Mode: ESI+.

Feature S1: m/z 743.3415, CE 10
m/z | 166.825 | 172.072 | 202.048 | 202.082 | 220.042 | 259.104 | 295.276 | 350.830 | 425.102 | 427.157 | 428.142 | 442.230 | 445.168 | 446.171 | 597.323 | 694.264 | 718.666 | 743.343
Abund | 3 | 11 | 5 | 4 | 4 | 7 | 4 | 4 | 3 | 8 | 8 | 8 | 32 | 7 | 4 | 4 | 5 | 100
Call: Low-mass fragments fit 172.072 C6H10N3O3+. No formula scored well. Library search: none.

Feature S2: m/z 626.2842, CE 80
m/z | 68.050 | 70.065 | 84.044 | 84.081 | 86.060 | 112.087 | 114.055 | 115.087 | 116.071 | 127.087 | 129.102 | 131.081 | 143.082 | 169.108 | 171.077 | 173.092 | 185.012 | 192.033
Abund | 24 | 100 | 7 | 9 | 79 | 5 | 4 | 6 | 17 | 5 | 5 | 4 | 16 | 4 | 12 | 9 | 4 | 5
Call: Tentative composition C32H44N5O4S2+. A better scan would help confirm this.
Ranked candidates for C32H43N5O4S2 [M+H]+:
  CCCOC1CCNC1C(=O)NCc1ccc2c(-c3cccc(C(N)=S)c3)cn(C3CCN(S(=O)(=O)C(C)C)CC3)c2c1, p=8%
  CCCOC1CNC(C(=O)NCc2ccc3c(-c4cccc(C(N)=S)c4)cn(C4CCN(S(=O)(=O)C(C)C)CC4)c3c2)C1, p=6%
  none of these, p=86%
Peak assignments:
  192.033 C6H10NO4S+
  185.012 C5H5N4O2S+
  173.092 C7H13N2O3+
  171.077 C7H11N2O3+
  169.108 C7H13N4O+
  143.082 C6H11N2O2+
  131.081 C5H11N2O2+
  129.102 C6H13N2O+
  127.087 C6H11N2O+
  116.071 C5H10NO2+
  115.087 C5H11N2O+
  112.087 C5H10N3+
  86.060 C4H8NO+
  84.081 C5H10N+
  84.044 C4H6NO+
  70.065 C4H8N+
  68.050 C4H6N+

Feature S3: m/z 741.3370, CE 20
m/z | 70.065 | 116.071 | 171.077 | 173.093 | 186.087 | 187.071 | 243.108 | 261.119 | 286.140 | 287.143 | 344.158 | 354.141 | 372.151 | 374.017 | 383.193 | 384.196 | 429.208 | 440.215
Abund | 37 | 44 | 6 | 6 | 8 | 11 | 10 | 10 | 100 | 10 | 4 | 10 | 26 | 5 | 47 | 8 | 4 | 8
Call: Low-mass fragments fit 173.093 C7H13N2O3+, 171.077 C7H11N2O3+, 116.071 C5H10NO2+, 70.065 C4H8N+. No formula scored well. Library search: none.

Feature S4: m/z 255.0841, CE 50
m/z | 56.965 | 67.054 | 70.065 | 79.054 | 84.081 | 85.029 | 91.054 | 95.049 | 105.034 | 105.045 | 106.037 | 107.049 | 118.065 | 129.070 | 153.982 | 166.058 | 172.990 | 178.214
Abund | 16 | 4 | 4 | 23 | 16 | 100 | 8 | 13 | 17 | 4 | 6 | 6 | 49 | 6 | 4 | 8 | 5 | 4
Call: Low-mass fragments fit 129.070 C10H9+, 118.065 C8H8N+, 95.049 C6H7O+, 91.054 C7H7+, 85.029 C4H5O2+, 84.081 C5H10N+, 79.054 C6H7+. No formula scored well. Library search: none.

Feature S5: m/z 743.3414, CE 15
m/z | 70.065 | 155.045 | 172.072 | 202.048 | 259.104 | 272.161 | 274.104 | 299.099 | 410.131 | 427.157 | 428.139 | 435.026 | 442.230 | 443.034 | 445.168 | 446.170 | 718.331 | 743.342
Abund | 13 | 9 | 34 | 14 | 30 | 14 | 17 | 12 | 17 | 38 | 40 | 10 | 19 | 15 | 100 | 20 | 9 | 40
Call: Low-mass fragments fit 172.072 C6H10N3O3+, 155.045 C6H7N2O3+, 70.065 C4H8N+. No formula scored well. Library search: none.

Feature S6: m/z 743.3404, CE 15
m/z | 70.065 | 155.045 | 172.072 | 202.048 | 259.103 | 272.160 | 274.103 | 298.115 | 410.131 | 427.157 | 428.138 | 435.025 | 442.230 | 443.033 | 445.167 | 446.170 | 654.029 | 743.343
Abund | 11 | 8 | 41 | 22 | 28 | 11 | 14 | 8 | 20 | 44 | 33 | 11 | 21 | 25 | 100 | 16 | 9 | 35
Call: Low-mass fragments fit 172.072 C6H10N3O3+, 70.065 C4H8N+. No formula scored well. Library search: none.

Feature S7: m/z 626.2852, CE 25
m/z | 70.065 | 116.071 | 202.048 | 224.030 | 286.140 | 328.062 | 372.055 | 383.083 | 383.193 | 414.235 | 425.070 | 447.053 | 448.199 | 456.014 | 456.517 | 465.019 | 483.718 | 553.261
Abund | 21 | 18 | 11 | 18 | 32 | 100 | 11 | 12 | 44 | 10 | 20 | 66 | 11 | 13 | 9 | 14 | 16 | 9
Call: Tentative composition C32H44N5O4S2+. A better scan would help confirm this.

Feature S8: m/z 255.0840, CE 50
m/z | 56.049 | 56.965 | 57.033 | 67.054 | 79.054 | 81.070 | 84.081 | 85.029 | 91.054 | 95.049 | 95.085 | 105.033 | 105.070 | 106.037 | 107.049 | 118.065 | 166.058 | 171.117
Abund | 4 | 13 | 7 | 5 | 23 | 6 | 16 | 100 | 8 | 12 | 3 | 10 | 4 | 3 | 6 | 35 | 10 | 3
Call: Low-mass fragments fit 118.065 C8H8N+, 105.033 C7H5O+, 95.049 C6H7O+, 91.054 C7H7+, 85.029 C4H5O2+, 84.081 C5H10N+, 81.070 C6H9+, 79.054 C6H7+, 67.054 C5H7+, 57.033 C3H5O+. No formula scored well. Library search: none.

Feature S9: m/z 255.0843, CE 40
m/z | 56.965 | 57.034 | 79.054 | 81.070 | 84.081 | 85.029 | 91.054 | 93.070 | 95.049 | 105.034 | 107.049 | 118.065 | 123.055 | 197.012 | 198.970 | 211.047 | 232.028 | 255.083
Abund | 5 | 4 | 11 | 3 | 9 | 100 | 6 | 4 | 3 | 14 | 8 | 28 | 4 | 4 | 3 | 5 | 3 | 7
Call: Low-mass fragments fit 118.065 C8H8N+, 91.054 C7H7+, 85.029 C4H5O2+, 84.081 C5H10N+, 79.054 C6H7+. No formula scored well. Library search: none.

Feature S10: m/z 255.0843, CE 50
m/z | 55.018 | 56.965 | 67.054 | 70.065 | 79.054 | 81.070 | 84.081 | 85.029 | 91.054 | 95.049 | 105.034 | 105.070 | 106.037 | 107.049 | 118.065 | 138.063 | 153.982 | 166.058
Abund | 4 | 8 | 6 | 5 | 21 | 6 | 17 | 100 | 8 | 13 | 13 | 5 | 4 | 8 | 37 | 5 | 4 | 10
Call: Low-mass fragments fit 118.065 C8H8N+, 107.049 C7H7O+, 95.049 C6H7O+, 91.054 C7H7+, 85.029 C4H5O2+, 84.081 C5H10N+, 81.070 C6H9+, 79.054 C6H7+, 67.054 C5H7+. No formula scored well. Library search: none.

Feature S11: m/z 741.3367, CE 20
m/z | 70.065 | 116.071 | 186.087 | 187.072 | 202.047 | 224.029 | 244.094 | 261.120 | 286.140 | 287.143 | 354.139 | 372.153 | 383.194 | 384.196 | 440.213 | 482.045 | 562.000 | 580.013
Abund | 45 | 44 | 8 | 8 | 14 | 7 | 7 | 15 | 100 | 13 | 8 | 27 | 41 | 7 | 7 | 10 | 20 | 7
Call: Low-mass fragments fit 116.071 C5H10NO2+, 70.065 C4H8N+. No formula scored well. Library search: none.

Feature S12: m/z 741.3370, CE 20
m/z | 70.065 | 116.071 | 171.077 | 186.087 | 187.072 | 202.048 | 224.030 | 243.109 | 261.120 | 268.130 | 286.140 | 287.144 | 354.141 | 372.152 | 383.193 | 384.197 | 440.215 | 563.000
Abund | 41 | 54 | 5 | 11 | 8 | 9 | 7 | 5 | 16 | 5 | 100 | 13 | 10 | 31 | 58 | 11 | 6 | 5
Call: Low-mass fragments fit 171.077 C7H11N2O3+, 116.071 C5H10NO2+, 70.065 C4H8N+. No formula scored well. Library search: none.

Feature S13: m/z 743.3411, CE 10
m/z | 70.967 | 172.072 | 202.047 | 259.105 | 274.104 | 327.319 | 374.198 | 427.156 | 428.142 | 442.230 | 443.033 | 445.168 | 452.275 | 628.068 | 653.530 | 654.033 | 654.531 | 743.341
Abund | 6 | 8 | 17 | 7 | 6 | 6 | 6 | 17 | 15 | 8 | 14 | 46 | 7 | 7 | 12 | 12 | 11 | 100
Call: Low-mass fragments fit 172.072 C6H10N3O3+. No formula scored well. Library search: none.

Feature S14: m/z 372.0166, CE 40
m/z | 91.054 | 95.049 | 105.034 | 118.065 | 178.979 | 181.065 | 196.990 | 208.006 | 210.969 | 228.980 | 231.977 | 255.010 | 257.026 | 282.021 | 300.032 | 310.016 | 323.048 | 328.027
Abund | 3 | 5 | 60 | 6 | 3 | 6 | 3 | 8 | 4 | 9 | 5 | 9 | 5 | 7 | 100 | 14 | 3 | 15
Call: Likely metal adduct ion.

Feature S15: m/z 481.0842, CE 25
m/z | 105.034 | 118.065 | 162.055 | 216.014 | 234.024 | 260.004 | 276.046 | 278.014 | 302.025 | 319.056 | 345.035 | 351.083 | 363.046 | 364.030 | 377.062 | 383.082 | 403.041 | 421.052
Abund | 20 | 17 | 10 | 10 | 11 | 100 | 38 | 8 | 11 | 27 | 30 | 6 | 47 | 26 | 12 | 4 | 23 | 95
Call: Low-mass fragments fit 118.065 C8H8N+. Ranked ion formulas (unconfirmed): C18H17N4O12+ 0.12. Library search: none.

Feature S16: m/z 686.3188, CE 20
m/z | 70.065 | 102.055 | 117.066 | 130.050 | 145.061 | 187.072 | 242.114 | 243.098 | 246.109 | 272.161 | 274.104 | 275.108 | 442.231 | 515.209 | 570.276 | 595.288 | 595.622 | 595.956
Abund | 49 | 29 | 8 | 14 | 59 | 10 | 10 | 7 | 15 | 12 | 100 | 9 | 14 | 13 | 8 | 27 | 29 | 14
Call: Low-mass fragments fit 145.061 C5H9N2O3+, 130.050 C5H8NO3+, 117.066 C4H9N2O2+, 102.055 C4H8NO2+, 70.065 C4H8N+. No formula scored well. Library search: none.

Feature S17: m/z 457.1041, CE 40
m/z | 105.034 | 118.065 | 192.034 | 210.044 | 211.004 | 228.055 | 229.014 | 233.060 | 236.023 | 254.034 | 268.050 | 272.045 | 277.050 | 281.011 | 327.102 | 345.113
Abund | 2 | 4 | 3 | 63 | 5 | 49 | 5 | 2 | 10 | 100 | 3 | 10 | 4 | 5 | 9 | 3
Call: Ranked ion formulas (unconfirmed): C17H23N4O7P2+ 0.12. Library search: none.

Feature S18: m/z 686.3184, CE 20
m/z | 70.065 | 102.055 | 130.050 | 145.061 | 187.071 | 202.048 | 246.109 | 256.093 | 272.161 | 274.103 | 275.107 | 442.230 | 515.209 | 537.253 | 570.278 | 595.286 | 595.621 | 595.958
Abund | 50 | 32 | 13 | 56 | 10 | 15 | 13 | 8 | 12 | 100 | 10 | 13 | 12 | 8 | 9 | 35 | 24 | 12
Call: Low-mass fragments fit 145.061 C5H9N2O3+, 130.050 C5H8NO3+, 102.055 C4H8NO2+, 70.065 C4H8N+. No formula scored well. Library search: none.

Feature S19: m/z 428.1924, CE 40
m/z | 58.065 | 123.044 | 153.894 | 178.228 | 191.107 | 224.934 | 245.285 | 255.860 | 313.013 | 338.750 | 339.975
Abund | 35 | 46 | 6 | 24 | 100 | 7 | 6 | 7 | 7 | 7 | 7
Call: Tentative composition C20H30NO9+. A better scan would help confirm this.
Peak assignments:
  191.107 C12H15O2+
  123.044 C7H7O2+
  58.065 C3H8N+

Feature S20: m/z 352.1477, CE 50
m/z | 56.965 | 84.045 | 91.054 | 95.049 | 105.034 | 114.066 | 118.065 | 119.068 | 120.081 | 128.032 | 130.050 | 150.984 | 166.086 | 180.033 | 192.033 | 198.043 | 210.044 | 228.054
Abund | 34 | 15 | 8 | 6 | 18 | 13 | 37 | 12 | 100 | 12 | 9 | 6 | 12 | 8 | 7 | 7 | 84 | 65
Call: Ion formula C14H23N3NaO6+; adduct and structure open. A better scan would help confirm this.
Peak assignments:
  166.086 C9H12NO2+
  130.050 C5H8NO3+
  128.032 C3H7NNaO3+
  120.081 C8H10N+
  118.065 C8H8N+
  114.066 C4H8N3O+
  105.034 C7H5O+
  95.049 C6H7O+
  91.054 C7H7+
  84.045 C4H6NO+

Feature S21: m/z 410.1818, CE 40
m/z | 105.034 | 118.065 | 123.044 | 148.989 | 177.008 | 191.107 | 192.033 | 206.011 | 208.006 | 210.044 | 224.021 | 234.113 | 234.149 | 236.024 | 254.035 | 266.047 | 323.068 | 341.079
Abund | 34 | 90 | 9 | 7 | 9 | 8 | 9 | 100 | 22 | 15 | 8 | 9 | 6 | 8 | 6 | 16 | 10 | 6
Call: Tentative composition C20H28NO8+. Another ion of the same compound would help confirm this.

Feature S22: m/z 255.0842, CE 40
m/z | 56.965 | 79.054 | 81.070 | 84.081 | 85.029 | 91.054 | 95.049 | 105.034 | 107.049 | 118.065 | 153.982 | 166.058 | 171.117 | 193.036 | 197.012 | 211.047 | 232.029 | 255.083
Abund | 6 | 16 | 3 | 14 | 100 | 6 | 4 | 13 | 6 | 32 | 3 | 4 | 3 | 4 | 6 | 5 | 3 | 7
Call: Low-mass fragments fit 118.065 C8H8N+, 91.054 C7H7+, 85.029 C4H5O2+, 84.081 C5H10N+, 79.054 C6H7+. No formula scored well. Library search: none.

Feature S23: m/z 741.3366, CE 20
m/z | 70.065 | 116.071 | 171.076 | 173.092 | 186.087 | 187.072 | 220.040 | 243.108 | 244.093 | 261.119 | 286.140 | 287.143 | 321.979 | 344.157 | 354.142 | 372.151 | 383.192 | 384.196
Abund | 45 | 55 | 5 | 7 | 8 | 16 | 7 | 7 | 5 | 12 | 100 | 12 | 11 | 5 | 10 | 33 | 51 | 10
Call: Low-mass fragments fit 116.071 C5H10NO2+, 70.065 C4H8N+. No formula scored well. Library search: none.

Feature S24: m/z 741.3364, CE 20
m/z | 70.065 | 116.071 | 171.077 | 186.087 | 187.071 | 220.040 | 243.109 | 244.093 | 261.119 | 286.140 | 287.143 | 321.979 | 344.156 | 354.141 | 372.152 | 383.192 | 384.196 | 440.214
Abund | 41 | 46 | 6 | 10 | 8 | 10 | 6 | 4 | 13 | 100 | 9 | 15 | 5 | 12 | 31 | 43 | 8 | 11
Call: Low-mass fragments fit 171.077 C7H11N2O3+, 116.071 C5H10NO2+, 70.065 C4H8N+. No formula scored well. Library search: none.

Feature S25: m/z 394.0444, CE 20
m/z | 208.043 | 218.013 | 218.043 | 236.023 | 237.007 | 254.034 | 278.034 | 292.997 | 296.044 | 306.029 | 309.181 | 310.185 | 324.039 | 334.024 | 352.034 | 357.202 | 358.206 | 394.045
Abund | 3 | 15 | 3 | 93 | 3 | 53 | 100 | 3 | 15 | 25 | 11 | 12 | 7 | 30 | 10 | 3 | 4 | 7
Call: Mass differences fit C2H2O to 352.034, C2H4O2 to 334.024, C6H8O6 to 218.013. Ranked ion formulas (unconfirmed): C13H16NO11S+ 0.88; C16H13ClN3O7+ 0.10. The first would be C13H15NO11S as [M+H]+. Assuming C13H16NO11S+: assigned ions: 352.034 C11H14NO10S+, 334.024 C11H12NO9S+, 324.039 C10H14NO9S+, 306.029 C10H12NO8S+, 296.044 C9H14NO8S+, 278.034 C9H12NO7S+, 254.034 C7H12NO7S+, 236.023 C7H10NO6S+, 218.013 C7H8NO5S+. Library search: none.

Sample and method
Study organism: Homo sapiens
Data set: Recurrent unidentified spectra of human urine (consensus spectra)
